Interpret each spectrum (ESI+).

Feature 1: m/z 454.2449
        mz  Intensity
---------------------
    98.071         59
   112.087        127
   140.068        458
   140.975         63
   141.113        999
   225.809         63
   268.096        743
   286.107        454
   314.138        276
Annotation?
No confident match or formula. Elutes at 323 s.

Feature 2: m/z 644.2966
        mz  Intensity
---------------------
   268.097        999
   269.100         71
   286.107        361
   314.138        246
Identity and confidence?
Ion formula probably C36H42N3O8+. This ion alone may not settle the call. Elutes at 318 s.
Peaks: 268.097 C16H14NO3+ | 286.107 C16H16NO4+ | 314.138 C18H20NO4+

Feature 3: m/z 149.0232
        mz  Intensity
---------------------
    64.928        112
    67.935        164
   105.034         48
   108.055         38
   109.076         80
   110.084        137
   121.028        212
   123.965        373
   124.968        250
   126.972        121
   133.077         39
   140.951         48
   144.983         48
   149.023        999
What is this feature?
Ion formula C8H5O3+; adduct and structure open. Elutes at 530 s.

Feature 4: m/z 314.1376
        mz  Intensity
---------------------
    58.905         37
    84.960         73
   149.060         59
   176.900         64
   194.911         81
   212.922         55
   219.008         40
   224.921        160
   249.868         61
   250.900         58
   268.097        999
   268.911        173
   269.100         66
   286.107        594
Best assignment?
Likely Coumarin 314, CCOC(=O)c1cc2cc3c4c(c2oc1=O)CCCN4CCC3 or a close isomer (C18H19NO4, [M+H]+). Likely class: Coumarins and derivatives. Elutes at 474 s.
Structure candidates for C18H19NO4 [M+H]+, most likely first: Coumarin 314, CCOC(=O)c1cc2cc3c4c(c2oc1=O)CCCN4CCC3, p=0.44 | something else, p=0.56
Peaks: 149.060 C9H9O2+ | 268.097 C16H14NO3+ (C2H6O lost) | 286.107 C16H16NO4+ (C2H4 lost)

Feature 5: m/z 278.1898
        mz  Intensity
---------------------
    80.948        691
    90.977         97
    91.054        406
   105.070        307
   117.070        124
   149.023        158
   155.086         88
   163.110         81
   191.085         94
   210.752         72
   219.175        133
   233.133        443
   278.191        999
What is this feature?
Ion formula C20H24N+; adduct and structure open. Elutes at 382 s.
Peaks: 91.054 C7H7+ | 105.070 C8H9+ | 117.070 C9H9+ | 155.086 C12H11+ | 191.085 C15H11+ (C5H13N lost) | 233.133 C18H17+ (C2H7N lost) | 278.191 C20H24N+ (precursor)

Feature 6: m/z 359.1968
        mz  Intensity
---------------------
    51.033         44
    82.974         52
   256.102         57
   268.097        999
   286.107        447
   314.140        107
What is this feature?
Ion formula probably C20H27N2O4+. Much of the strong signal is not assigned to this ion. Elutes at 325 s.

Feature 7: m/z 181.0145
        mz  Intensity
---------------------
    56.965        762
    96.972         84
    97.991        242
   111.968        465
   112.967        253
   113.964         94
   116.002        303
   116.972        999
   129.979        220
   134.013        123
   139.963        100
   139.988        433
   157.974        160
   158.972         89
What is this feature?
Likely inorganic or metal-containing ion. Elutes at 384 s.

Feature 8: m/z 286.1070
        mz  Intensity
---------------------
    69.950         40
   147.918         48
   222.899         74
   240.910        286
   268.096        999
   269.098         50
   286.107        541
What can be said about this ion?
[M+H]+ of C16H15NO4, probably Coumarin 343, O=C(O)c1cc2cc3c4c(c2oc1=O)CCCN4CCC3. Likely class: Coumarins and derivatives. Elutes at 324 s.
Structure candidates for C16H15NO4 [M+H]+, most likely first: Coumarin 343, O=C(O)c1cc2cc3c4c(c2oc1=O)CCCN4CCC3, p=0.75 | something else, p=0.25
Peaks: 268.096 C16H14NO3+ (H2O lost) | 286.107 C16H16NO4+ (precursor)

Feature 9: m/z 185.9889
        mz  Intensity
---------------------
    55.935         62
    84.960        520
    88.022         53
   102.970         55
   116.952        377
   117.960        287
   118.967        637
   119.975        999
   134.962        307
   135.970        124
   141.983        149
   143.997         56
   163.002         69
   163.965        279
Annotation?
Likely inorganic or metal-containing ion. Elutes at 381 s.

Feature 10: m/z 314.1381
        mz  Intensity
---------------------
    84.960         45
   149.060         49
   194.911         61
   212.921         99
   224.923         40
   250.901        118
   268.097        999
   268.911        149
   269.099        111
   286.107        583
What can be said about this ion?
Likely Coumarin 314, CCOC(=O)c1cc2cc3c4c(c2oc1=O)CCCN4CCC3 or a close isomer (C18H19NO4, [M+H]+). Likely class: Coumarins and derivatives. Elutes at 410 s.
Structure candidates for C18H19NO4 [M+H]+, most likely first: Coumarin 314, CCOC(=O)c1cc2cc3c4c(c2oc1=O)CCCN4CCC3, p=0.44 | something else, p=0.56
Peaks: 149.060 C9H9O2+ | 268.097 C16H14NO3+ (C2H6O lost) | 286.107 C16H16NO4+ (C2H4 lost)

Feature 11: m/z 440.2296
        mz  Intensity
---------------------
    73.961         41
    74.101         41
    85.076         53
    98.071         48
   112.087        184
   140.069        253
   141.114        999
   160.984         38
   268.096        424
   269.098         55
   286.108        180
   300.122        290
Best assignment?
No confident match or formula. Elutes at 296 s.

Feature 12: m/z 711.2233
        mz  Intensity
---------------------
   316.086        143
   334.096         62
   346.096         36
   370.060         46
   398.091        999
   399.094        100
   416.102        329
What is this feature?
Candidate ion formulas, none certain: C31H39N2O17+ (100% of fragment height). Elutes at 320 s.

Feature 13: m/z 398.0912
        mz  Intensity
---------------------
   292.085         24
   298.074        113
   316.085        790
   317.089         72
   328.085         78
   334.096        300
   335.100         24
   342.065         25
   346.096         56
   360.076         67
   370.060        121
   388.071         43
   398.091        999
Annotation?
Precursor loses C2H4 to 370.060. Candidate ion formulas, none certain: C17H20NO8S+ (93% of fragment height). Under C17H20NO8S+: fragment formulas: 370.060 C15H16NO8S+, 360.076 C14H18NO8S+, 328.085 C14H18NO6S+, 316.085 C13H18NO6S+, 298.074 C13H16NO5S+. Elutes at 318 s.

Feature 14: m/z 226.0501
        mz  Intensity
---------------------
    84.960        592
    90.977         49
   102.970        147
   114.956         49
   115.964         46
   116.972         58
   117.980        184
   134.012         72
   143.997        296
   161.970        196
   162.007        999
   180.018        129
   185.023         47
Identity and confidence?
Likely calcium adduct ion: CaC7H12N3O3+. Elutes at 343 s.

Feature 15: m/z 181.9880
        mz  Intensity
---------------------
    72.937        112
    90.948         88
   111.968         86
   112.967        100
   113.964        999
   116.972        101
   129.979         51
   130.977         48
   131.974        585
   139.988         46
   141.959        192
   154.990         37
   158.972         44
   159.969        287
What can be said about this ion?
Likely inorganic or metal-containing ion. Elutes at 363 s.

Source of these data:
Source: Rattus norvegicus
Mass spectrometer: maXis
Study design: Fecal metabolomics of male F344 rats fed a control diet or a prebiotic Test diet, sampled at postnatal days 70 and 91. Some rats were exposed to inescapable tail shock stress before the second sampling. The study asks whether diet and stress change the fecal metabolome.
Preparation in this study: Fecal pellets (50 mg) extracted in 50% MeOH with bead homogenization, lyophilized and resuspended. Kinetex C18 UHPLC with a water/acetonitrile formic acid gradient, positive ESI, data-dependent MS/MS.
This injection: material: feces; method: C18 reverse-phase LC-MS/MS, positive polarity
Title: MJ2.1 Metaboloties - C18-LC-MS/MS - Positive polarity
Tags: MJ2.1 metabolites
Accession: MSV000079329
